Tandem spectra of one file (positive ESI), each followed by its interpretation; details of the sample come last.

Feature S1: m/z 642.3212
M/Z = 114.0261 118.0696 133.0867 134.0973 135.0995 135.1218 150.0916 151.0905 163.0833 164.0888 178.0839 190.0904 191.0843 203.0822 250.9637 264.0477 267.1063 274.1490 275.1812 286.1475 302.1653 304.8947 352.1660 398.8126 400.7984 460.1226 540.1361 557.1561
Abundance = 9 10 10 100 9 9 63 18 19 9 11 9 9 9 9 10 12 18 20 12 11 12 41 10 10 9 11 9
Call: [M+H]+ of C36H43N5O6; a weak lead is Cycloaspeptide A, CC(C)CC1N=C(O)C(Cc2ccccc2)N(C)C(=O)C(C)N=C(O)c2ccccc2N=C(O)C(Cc2ccc(O)cc2)N(C)C1=O or something close to it. Confidence 0.58. tR 325 s.
Structure candidates for C36H43N5O6 [M+H]+, most likely first: Cycloaspeptide A, CC(C)CC1N=C(O)C(Cc2ccccc2)N(C)C(=O)C(C)N=C(O)c2ccccc2N=C(O)C(Cc2ccc(O)cc2)N(C)C1=O: 0.45; none of these: 0.55
Assigned peaks: 134.0973: C9H12N+; 150.0916: C9H12NO+; 163.0833: C4H11N4O3+; 178.0839: C5H12N3O4+; 203.0822: C11H11N2O2+; 274.1490: C10H20N5O4+; 275.1812: C21H23+; 460.1226: C23H18N5O6+

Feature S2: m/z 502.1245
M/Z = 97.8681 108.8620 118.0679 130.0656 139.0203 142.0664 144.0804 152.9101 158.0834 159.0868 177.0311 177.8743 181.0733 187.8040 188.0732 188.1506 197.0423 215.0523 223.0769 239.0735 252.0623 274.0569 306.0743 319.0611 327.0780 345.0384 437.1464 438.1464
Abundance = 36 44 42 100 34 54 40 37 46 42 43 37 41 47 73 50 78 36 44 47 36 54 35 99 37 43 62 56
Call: Best ion formula, uncertain: C29H21NNaO6+. This ion alone may not settle the call. tR 311 s.

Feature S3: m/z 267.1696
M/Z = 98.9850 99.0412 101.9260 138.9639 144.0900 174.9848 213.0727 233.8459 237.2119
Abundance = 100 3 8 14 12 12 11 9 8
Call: Best ion formula, uncertain: C12H28O4P+. Likely class: Organic phosphoric acids and derivatives. Confidence 0.62. tR 350 s.
Structure candidates for C12H27O4P [M+H]+, most likely first: Tributyl phosphate, CCCCOP(=O)(OCCCC)OCCCC: 0.10; none of these: 0.90
Assigned peaks: 98.9850: H4O4P+

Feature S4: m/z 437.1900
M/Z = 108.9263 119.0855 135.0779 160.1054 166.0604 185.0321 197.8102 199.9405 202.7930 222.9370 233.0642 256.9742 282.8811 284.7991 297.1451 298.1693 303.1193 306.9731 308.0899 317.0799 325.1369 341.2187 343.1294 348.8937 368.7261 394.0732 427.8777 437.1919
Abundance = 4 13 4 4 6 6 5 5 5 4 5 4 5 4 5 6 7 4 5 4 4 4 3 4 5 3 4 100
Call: Best ion formula, uncertain: C24H30NaO6+. A better scan would help confirm this. tR 322 s.

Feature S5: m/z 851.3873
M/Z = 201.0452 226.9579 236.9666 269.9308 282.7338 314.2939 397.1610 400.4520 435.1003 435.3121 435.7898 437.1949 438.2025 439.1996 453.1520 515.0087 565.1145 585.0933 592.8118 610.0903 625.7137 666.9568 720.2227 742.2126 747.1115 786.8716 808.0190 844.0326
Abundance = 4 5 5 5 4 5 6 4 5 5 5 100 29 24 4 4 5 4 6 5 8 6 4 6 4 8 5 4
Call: Best ion formula, uncertain: C48H60NaO12+. A better scan would help confirm this. Confidence 0.72. tR 323 s.
Structure candidates for C24H30O6 [2M+Na]+, most likely first: Eplerenone, COC(=O)C1CC2=CC(=O)CCC2(C)C23OC2CC2(C)C(CCC24CCC(=O)O4)C13: 0.30; none of these: 0.70
Assigned peaks: 565.1145: C30H22NaO10+

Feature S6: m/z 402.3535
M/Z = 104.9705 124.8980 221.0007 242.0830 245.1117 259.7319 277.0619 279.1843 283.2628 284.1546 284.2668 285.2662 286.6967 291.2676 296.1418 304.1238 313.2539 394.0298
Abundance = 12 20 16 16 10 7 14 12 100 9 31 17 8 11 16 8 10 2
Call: Best ion formula, uncertain: C23H48NO4+. A better scan would help confirm this. Much of the strong signal is not assigned to this ion. tR 352 s.

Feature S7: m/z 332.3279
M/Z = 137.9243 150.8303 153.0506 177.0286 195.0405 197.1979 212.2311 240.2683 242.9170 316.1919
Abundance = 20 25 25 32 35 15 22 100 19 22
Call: [M]+ of C23H42N; a weak lead is Benzyl-dimethyl-tetradecylammonium, CCCCCCCCCCCCCC[N+](C)(C)Cc1ccccc1 or something close to it. Much of the strong signal is not assigned to this ion. tR 360 s.

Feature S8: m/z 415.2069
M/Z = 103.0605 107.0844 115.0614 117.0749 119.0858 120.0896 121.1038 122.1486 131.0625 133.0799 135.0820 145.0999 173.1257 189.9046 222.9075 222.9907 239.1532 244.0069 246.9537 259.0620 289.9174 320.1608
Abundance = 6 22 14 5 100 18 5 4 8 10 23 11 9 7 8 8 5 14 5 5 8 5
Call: [M+Na]+ of C22H32O6; a weak lead is CC(=O)OCC(=CC(=O)O)CCC1C(C=O)=CC(O)C2C(C)(C)CCCC12C or something close to it. A better scan would help confirm this. Confidence 0.54. tR 320 s.
Structure candidates for C22H32O6 [M+Na]+, most likely first: CC(=O)OCC(=CC(=O)O)CCC1C(C=O)=CC(O)C2C(C)(C)CCCC12C: 0.36; none of these: 0.64
Assigned peaks: 119.0858: C9H11+; 135.0820: C9H11O+

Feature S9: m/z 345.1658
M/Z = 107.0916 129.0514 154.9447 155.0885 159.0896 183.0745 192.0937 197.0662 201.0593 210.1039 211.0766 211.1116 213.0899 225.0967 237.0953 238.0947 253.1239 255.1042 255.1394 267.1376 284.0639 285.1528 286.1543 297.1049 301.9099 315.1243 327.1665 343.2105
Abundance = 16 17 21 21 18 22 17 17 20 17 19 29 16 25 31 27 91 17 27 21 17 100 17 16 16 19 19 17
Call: Best ion formula, uncertain: C20H25O5+. A better scan would help confirm this. Much of the strong signal is not assigned to this ion. tR 349 s.

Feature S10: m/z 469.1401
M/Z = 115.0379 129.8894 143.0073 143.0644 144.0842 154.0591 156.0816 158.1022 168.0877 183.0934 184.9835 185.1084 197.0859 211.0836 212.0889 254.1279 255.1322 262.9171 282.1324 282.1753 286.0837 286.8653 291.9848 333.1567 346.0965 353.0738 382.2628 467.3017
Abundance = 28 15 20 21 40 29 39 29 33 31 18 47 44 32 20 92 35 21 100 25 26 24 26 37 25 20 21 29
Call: [M+H]+ of C24H22ClFN4O3; probably CC(C(=O)NCc1c(F)cccc1Cl)N1C(=O)N2CCc3c([nH]c4ccccc34)C2(C)C1=O or a near isomer. tR 331 s.

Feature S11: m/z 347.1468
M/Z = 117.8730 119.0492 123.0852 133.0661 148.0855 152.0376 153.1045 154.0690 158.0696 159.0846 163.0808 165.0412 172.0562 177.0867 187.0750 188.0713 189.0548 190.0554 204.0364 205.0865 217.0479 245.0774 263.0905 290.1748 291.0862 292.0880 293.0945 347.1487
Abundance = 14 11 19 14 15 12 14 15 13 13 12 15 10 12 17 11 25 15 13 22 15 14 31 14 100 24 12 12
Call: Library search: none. No formula scored well. Mass differences fit C4H8 to 291.0862. By mass alone: 153.1045 C8H13N2O+. tR 318 s.

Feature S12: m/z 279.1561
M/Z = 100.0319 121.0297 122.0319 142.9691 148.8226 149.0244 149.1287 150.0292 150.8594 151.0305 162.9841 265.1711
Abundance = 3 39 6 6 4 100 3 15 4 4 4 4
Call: Ion C16H23O4+, likely [M+H]+ of C16H22O4; structure open. Confidence 0.82. tR 378 s.
Structure candidates for C16H22O4 [M+H]+, most likely first: Dibutyl phthalate, CCCCOC(=O)c1ccccc1C(=O)OCCCC: 0.33; Diisobutyl phthalate, CC(C)COC(=O)c1ccccc1C(=O)OCC(C)C: 0.06; none of these: 0.61
Assigned peaks: 121.0297: C7H5O2+; 149.0244: C8H5O3+

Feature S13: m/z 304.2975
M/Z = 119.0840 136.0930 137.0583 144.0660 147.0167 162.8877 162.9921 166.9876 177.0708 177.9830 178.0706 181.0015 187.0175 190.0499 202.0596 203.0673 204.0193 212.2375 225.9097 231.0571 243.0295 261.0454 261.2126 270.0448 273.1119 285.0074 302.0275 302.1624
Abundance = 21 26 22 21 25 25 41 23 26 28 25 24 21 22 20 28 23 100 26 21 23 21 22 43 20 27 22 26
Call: Best ion formula, uncertain: C21H38N+. A better scan would help confirm this. Much of the strong signal is not assigned to this ion. tR 335 s.

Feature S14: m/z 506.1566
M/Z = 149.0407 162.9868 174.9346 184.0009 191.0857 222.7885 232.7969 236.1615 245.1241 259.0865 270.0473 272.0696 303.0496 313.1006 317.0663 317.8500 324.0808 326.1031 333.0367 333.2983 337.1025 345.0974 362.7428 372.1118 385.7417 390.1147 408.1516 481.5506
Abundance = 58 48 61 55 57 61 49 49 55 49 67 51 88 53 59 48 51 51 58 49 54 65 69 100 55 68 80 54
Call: [M+Na]+ of C26H29NO6S; best candidate, uncertain: CCCCc1cc(=O)oc2cc(C)cc(OCC(=O)NC(CSCc3ccccc3)C(=O)O)c12. This ion alone may not settle the call. Confidence 0.55. tR 335 s.
Assigned peaks: 303.0496: C19H11O2S+; 317.0663: C20H13O2S+; 333.0367: C17H10NaO6+; 345.0974: C22H17O2S+; 408.1516: C20H26NO6S+

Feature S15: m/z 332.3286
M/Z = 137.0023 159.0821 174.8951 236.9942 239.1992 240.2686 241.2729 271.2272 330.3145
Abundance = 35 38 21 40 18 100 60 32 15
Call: [M]+ of C23H42N; a weak lead is Benzyl-dimethyl-tetradecylammonium, CCCCCCCCCCCCCC[N+](C)(C)Cc1ccccc1 or something close to it. Much of the strong signal is not assigned to this ion. tR 359 s.

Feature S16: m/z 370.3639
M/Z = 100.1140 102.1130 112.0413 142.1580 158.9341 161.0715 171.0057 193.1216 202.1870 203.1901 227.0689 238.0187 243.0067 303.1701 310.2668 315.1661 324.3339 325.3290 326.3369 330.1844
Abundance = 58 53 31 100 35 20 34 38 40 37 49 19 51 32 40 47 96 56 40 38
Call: Best ion formula, uncertain: C23H48NO2+. A better scan would help confirm this. Much of the strong signal is not assigned to this ion. tR 369 s.

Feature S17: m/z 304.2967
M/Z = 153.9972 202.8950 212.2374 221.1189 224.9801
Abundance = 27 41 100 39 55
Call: Best ion formula, uncertain: C21H38N+. Much of the strong signal is not assigned to this ion. tR 371 s.

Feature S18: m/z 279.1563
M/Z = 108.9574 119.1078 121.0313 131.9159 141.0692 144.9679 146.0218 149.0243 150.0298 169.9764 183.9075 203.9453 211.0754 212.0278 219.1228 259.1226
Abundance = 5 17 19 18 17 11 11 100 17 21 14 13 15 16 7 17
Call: Ion C16H23O4+, likely [M+H]+ of C16H22O4; structure open. Much of the strong signal is not assigned to this ion. tR 379 s.

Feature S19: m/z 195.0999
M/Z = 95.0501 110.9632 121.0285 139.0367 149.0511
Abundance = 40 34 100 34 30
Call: [M+H]+ of C11H14O3; a weak lead is Butyl paraben, CCCCOC(=O)c1ccc(O)cc1 or something close to it. Confidence 0.52. tR 329 s.
Structure candidates for C11H14O3 [M+H]+, most likely first: Butyl paraben, CCCCOC(=O)c1ccc(O)cc1: 0.41; Butyl salicylate, CCCCOC(=O)c1ccccc1O: 0.06; Isobutyl 4-hydroxybenzoate, CC(C)COC(=O)c1ccc(O)cc1: 0.06; none of these: 0.47
Assigned peaks: 95.0501: C6H7O+; 121.0285: C7H5O2+

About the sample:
Acquired on: maXis
Study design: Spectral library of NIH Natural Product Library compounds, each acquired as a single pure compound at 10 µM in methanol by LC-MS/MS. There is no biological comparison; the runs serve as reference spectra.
Sample metadata: method: Bruker maXis qTOF, positive ESI, C18 reversed phase LC-MS/MS; run type: standard; material: natural product library compound MLS001162685
Title: NIH Natural Products Library
